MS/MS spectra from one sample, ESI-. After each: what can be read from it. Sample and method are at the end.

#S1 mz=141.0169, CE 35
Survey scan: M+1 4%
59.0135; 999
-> C4H6NaO4-; most likely C4H8O4 as [M+Na-2H]-. No structure assigned. Another ion of the same compound would help confirm this. Confidence 0.83. RT 14.9 min.
Peaks: 59.0135 C2H3O2- (C2H3NaO2 lost)

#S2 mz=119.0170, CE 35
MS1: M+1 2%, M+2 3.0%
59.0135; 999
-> C4H7O2S-; most likely C4H8O2S as [M-H]-. No structure assigned. Confidence 0.89. RT 14.9 min.
Peaks: 59.0135 C2H3O2- (C2H4S lost)
Candidates for C4H8O2S [M-H]-, with the chance of each: 3-(Methylthio)propionic acid, CSCCC(=O)O (0.16); 2-sulfanylethyl acetate, CC(=O)OCCS (0.03); none of these (0.81)

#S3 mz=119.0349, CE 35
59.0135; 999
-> Composition C4H7O4-; not identified further. Confidence 1.00. The spectrum may be mixed. RT 15.0 min.
Peaks: 59.0135 C2H3O2- (C2H4O2 lost)

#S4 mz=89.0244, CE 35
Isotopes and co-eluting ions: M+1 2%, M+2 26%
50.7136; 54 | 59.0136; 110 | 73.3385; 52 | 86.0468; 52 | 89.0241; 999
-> Composition C3H5O3-; not identified further. A better scan would help confirm this. RT 15.0 min.

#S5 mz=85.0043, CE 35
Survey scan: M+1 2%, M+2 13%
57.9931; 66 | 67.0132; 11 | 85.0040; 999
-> C2HN2O2-; most likely C2H2N2O2 as [M-H]-. No structure assigned. A better scan would help confirm this. Confidence 0.86. RT 15.0 min.
Peaks: 57.9931 CNO2- (HCN lost); 85.0040 C2HN2O2- (precursor)

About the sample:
Source: Homo sapiens
Mass spectrometer: Thermo Orbitrap Fusion Lumos Tribrid
Study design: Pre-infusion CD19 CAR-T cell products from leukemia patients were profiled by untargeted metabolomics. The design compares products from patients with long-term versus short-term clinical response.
Run details: method: HILIC negative mode; material: pre-infusion CD19 CAR-T cells; clinical group: leukemia; sample source: CAR-T cells; outcome: Short term responders
Title: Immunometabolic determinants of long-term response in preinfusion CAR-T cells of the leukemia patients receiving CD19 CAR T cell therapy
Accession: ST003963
